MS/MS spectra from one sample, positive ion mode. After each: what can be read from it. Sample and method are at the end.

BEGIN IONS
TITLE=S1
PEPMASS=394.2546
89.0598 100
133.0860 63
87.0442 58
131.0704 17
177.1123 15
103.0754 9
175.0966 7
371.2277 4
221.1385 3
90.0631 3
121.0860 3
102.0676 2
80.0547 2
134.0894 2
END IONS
Low-mass fragments fit 131.0704 C6H11O3+, 103.0754 C5H11O2+, 89.0598 C4H9O2+, 87.0442 C4H7O2+. Possible markers: 89.0598 (polyethylene glycol unit). Tentative formulas, best first: C17H36N3O7+ (score 0.33, explains 82%). RT = 292 s

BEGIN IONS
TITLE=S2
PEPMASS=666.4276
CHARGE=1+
89.0598 100 C4H9O2+
103.0754 100 C5H11O2+ (piece *CCOCCOC)
133.0860 59
147.1016 28 C7H15O3+ (piece *CCOCCOCCOC)
87.0442 19 C4H7O2+
177.1122 13 C8H17O4+
117.0910 6 C6H13O2+
131.0705 5 C6H11O3+
175.0966 3
649.4000 3
666.4279 3 C29H64NO15+ (precursor)
221.1389 2
END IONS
Likely COCCOCCOCCOCCOCCOCCOCCOCCOCCOCCOCCOCCOCCOCCO (C29H60O15, [M+NH4]+). Likely class: Organooxygen compounds. RT = 304 s.
Structure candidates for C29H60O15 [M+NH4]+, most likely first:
  COCCOCCOCCOCCOCCOCCOCCOCCOCCOCCOCCOCCOCCOCCO (0.72)
  something else (0.28)

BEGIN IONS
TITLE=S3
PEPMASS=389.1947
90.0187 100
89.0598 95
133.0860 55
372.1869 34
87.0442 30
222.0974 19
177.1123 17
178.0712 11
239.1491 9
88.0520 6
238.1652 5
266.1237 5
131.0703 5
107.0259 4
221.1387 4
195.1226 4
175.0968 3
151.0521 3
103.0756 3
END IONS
Low-mass fragments fit 89.0598 C4H9O2+, 87.0442 C4H7O2+. Possible markers: 89.0598 (polyethylene glycol unit). RT = 297 s

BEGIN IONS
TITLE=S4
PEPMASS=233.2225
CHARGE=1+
188.1647 100 C10H22NO2+ (C2H7N lost)
153.1276 77
135.1169 53
170.1541 51 C10H20NO+ (C2H9NO lost)
127.0755 16 C7H11O2+
171.1381 13
97.0649 12 C6H9O+
107.0856 9 C8H11+
95.0856 9 C7H11+
81.0702 8 C6H9+
93.0700 7 C7H9+
111.1169 6 C8H15+
109.1013 5 C8H13+
83.0857 5 C6H11+
111.0806 4
114.0915 4
100.0760 3
171.1025 2
79.0544 2
86.0604 2
END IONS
Tentative composition C12H29N2O2+. Another ion of the same compound would help confirm this. RT = 296 s

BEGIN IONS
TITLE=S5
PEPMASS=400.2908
89.0598 100 C4H9O2+
327.2016 83 C14H31O8+ (C4H11N lost)
133.0860 80
177.1122 18 C8H17O4+
87.0442 14 C4H7O2+
239.1492 4 C10H23O6+
283.1752 4 C12H27O7+
221.1385 3
117.0547 2
400.2909 2 C18H42NO8+ (precursor)
131.0703 2
END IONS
[M+NH4]+ of C18H38O8; best candidate, uncertain: CC(C)(C)OCCOCCOCCOCCOCCOCCOCCO. Likely class: Organooxygen compounds. RT = 330 s.
Structure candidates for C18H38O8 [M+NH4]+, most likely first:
  CC(C)(C)OCCOCCOCCOCCOCCOCCOCCO (0.63)
  CCC(C)OCCOCCOCCOCCOCCOCCOCCO (0.05)
  something else (0.32)

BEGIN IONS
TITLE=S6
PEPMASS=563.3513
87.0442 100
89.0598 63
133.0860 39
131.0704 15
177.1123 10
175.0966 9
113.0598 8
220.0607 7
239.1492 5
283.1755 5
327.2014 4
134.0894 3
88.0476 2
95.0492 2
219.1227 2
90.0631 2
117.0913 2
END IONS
Low-mass fragments fit 131.0704 C6H11O3+, 113.0598 C6H9O2+, 89.0598 C4H9O2+, 87.0442 C4H7O2+. Possible markers: 89.0598 (polyethylene glycol unit). RT = 312 s

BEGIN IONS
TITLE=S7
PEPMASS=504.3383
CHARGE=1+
89.0598 100 C4H9O2+
117.0911 91 C6H13O2+
133.0860 62
161.1174 21 C8H17O3+
177.1123 16 C8H17O4+
487.3116 12 C22H47O11+ (NH3 lost)
87.0442 9 C4H7O2+
131.0704 3
221.1388 3
504.3390 3 C22H50NO11+ (precursor)
END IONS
[M+NH4]+ of C22H46O11; best candidate, uncertain: CCOCCOCCOCCOCCOCCOCCOCCOCCOCCOCCO. Likely class: Organooxygen compounds. RT = 297 s.
Structure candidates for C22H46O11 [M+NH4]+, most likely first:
  CCOCCOCCOCCOCCOCCOCCOCCOCCOCCOCCO (0.60)
  something else (0.40)

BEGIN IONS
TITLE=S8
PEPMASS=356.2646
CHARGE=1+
283.1753 100 C12H27O7+ (C4H11N lost)
89.0598 92 C4H9O2+
133.0860 63
177.1123 18 C8H17O4+
87.0442 5 C4H7O2+
195.1227 5 C8H19O5+
239.1491 4 C10H23O6+
END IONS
[M+NH4]+ of C16H34O7; best candidate, uncertain: CC(C)(C)OCCOCCOCCOCCOCCOCCO. Likely class: Organooxygen compounds. RT = 318 s.
Structure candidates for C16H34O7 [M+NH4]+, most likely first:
  CC(C)(C)OCCOCCOCCOCCOCCOCCO (0.66)
  CCC(C)OCCOCCOCCOCCOCCOCCO (0.06)
  something else (0.28)

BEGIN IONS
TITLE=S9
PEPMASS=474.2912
87.0442 100 C4H7O2+
89.0599 99 C4H9O2+
133.0860 65
131.0704 29 C6H11O3+
474.2914 29 C20H44NO11+ (precursor)
103.0755 24 C5H11O2+
175.0967 22 C8H15O4+
177.1123 16 C8H17O4+
147.1017 13 C7H15O3+
427.2538 8 C19H39O10+ (CH5NO lost)
219.1228 8 C10H19O5+
117.0548 8 C5H9O3+
117.0910 5 C6H13O2+
103.0389 5 C4H7O3+
113.0598 4
221.1385 4
253.1647 3
283.1756 3
163.0965 3
297.1901 3
191.1279 3
239.1497 2
END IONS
Ion C20H44NO11+, likely [M+NH4]+ of C20H40O11; structure open. RT = 294 s.
Structure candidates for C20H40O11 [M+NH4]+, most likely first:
  O=C(O)CCCOCCOCCOCCOCCOCCOCCOCCOCCO (in silico) (0.07)
  COC(=O)CCOCCOCCOCCOCCOCCOCCOCCOCCO (0.06)
  something else (0.87)

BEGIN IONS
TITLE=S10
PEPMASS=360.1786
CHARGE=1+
257.1152 100 C14H18NaO3+
107.0259 40
89.0598 37
133.0860 30
151.0522 30
87.0442 17 C4H7O2+
195.0785 15 C12H12NaO+
104.0706 10 C4H10NO2+
360.1757 8 C18H27NNaO5+ (precursor)
169.0629 4
177.1124 4
213.0889 3
END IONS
Tentative composition C18H27NNaO5+. Another ion of the same compound would help confirm this. RT = 325 s

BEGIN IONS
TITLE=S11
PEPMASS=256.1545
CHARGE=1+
149.0600 100
89.0599 94 C4H9O2+
239.1493 72
133.0861 69
239.1275 41 C13H19O4+ (NH3 lost)
221.1173 39 C13H17O3+ (H2O + NH3 lost)
193.1225 27 C12H17O2+ (CH5NO2 lost)
105.0338 19 C7H5O+
95.0493 18 C6H7O+
203.1061 17 C13H15O2+ (2 H2O + NH3 lost)
101.0599 14 C5H9O2+
179.1065 12 C11H15O2+ (C2H7NO2 lost)
175.1113 11 C12H15O+ (CH7NO3 lost)
109.0650 11 C7H9O+
177.1124 10 C8H17O4+ (C5H5N lost)
113.0597 9 C6H9O2+
109.1012 8 C8H13+
161.0964 8 C11H13O+ (C2H9NO3 lost)
211.0964 8 C11H15O4+ (C2H7N lost)
129.0545 7 C6H9O3+
93.0700 7 C7H9+
123.0805 7 C8H11O+
END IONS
Tentative composition C13H22NO4+. Another ion of the same compound would help confirm this. RT = 336 s

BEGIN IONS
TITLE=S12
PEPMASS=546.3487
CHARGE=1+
89.0598 100 C4H9O2+
133.0860 49
87.0442 32 C4H7O2+
546.3491 15 C24H52NO12+ (precursor)
177.1123 10 C8H17O4+
131.0704 7 C6H11O3+
175.0967 4 C8H15O4+
117.0912 3
END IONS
Ion C24H52NO12+, likely [M+NH4]+ of C24H48O12; structure open. Likely class: Organooxygen compounds. RT = 298 s.
Structure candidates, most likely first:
  C=COCCOCCOCCOCCOCCOCCOCCOCCOCCOCCOCCO as [M+NH4]+ (0.32)
  C1COCCOCCOCCOCCOCCOCCOCCOCCOCCOCCOCCO1 as [M+NH4]+ (0.07)
  NCCOCCOCCOCCOCCOCCOCCOCCOCCOCCOCCOCCO as [M+H]+ (0.05)
  C=CCOCC(O)COCCOCCOCCOCCOCCOCCOCCOCCOCCO as [M+NH4]+ (in silico) (0.03)
  something else (0.53)

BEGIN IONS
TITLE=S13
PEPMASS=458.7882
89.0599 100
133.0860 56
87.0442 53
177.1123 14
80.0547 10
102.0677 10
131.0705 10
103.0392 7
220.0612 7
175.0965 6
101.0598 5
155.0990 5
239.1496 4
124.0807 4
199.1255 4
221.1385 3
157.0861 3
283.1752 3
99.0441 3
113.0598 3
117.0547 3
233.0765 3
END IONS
Low-mass fragments fit 131.0705 C6H11O3+, 103.0392 C4H7O3+, 89.0599 C4H9O2+, 87.0442 C4H7O2+. Possible markers: 89.0599 (polyethylene glycol unit). RT = 313 s

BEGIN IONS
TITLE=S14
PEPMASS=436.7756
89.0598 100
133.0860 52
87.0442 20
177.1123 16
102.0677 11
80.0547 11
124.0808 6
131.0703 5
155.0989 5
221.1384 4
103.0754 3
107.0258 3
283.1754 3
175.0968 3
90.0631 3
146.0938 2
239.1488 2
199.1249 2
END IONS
Low-mass fragments fit 89.0598 C4H9O2+, 87.0442 C4H7O2+. Possible markers: 89.0598 (polyethylene glycol unit). RT = 306 s

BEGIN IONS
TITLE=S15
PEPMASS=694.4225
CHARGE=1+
89.0598 100 C4H9O2+
133.0860 64
87.0442 26 C4H7O2+
177.1123 15 C8H17O4+
591.3585 8 C26H55O14+
131.0704 7 C6H11O3+
175.0968 4
221.1382 3
113.0597 2
694.4214 2 C30H64NO16+ (precursor)
END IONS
Tentative composition C30H64NO16+. RT = 304 s.
Structure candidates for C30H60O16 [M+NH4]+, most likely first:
  OCCOCCOCCOCCOCCOCCOCCOC=COCCOCCOCCOCCOCCOCCOCCO (in silico) (0.12)
  something else (0.88)

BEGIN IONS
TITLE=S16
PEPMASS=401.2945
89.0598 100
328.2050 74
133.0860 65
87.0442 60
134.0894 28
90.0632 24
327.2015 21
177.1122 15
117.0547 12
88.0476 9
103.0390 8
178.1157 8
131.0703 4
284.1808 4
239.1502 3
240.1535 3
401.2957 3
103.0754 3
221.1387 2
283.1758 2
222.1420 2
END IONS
[M+NH4]+ of C18H38O8; best candidate, uncertain: CC(C)(C)OCCOCCOCCOCCOCCOCCOCCO. Likely class: Organooxygen compounds. What was isolated is the M+1 isotope of that ion. RT = 333 s

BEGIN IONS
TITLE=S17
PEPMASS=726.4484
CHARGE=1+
87.0442 100 C4H7O2+
89.0598 19 C4H9O2+
131.0704 17 C6H11O3+
175.0966 16 C8H15O4+
133.0860 12
113.0597 6 C6H9O2+
219.1230 4 C10H19O5+
177.1117 3
103.0753 3
157.0861 2
95.0491 2
END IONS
Tentative composition C31H68NO17+. RT = 290 s

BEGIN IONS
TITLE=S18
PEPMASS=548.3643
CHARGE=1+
89.0598 100 C4H9O2+
117.0911 72 C6H13O2+
103.0755 67 C5H11O2+
133.0860 59
147.1017 25 C7H15O3+
87.0442 19 C4H7O2+
161.1174 15 C8H17O3+
177.1122 14 C8H17O4+
531.3370 7 C24H51O12+ (NH3 lost)
131.0704 5 C6H11O3+
548.3613 4 C24H54NO12+ (precursor)
175.0967 3
221.1391 3
END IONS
[M+NH4]+ of C24H50O12; best candidate, uncertain: COCCOCCOCCOCCOCCOCCOCCOCCOCCOCCOCCOC. Likely class: Organooxygen compounds. A better scan would help confirm this. RT = 304 s.
Structure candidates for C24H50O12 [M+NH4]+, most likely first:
  COCCOCCOCCOCCOCCOCCOCCOCCOCCOCCOCCOC (0.51)
  something else (0.49)

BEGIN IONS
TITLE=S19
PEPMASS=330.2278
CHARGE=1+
163.0755 100 C10H11O2+
267.1593 91 C15H23O4+ (C2H9NO lost)
249.1490 45 C15H21O3+ (C2H11NO2 lost)
209.1175 39
131.0704 25 C6H11O3+
91.0543 23 C7H7+
330.2309 21 C17H32NO5+ (precursor)
231.1380 14 C15H19O2+ (C2H13NO3 lost)
99.0440 14 C5H7O2+
87.0443 13 C4H7O2+
167.1070 11 C10H15O2+
207.1017 10
89.0598 10
312.1948 9
125.0962 9 C8H13O+
235.1334 9 C14H19O3+ (C3H13NO2 lost)
295.1544 8
109.0648 8 C7H9O+
123.0805 8 C8H11O+
189.1275 8
119.0492 8 C8H7O+
207.1379 7
END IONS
Tentative composition C17H32NO5+. RT = 315 s

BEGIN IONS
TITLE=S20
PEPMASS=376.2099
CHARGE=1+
103.0755 100 C5H11O2+
107.0259 63 C4H8ClO+
151.0522 51 C6H12ClO2+
147.1017 33 C7H15O3+
195.0784 27 C8H16ClO3+
376.2097 16 C15H35ClNO7+ (precursor)
359.1833 11 C15H32ClO7+ (NH3 lost)
89.0598 8 C4H9O2+
133.0860 6
239.1048 4
87.0443 2
END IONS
Ion C15H35ClNO7+, likely [M+NH4]+ of C15H31ClO7; structure open. RT = 337 s.
Structure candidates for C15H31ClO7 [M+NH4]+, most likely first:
  COCCOCCOCCOCCOCCOCCOCCCl (0.43)
  something else (0.57)

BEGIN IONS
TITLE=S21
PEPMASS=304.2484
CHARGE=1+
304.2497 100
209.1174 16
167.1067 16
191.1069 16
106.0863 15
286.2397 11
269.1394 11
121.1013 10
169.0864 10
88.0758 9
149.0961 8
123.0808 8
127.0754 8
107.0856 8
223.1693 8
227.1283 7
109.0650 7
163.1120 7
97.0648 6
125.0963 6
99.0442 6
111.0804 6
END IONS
Low-mass fragments fit 106.0863 C4H12NO2+, 99.0442 C5H7O2+, 97.0648 C6H9O+, 88.0758 C4H10NO+. RT = 303 s

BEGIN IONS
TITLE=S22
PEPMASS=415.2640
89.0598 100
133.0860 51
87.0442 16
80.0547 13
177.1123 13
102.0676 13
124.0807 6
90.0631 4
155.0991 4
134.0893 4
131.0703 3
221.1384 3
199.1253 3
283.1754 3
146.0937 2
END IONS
Low-mass fragments fit 89.0598 C4H9O2+, 87.0442 C4H7O2+. Possible markers: 89.0598 (polyethylene glycol unit). RT = 300 s

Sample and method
Source given for the study: Ocean Environmental Samples
Acquired on: Q Exactive
Sample metadata: method: Q Exactive LC-MS
Data set: 220420 PlumesBlooms EnvMetabOrbi
Tags: Ocean
Repository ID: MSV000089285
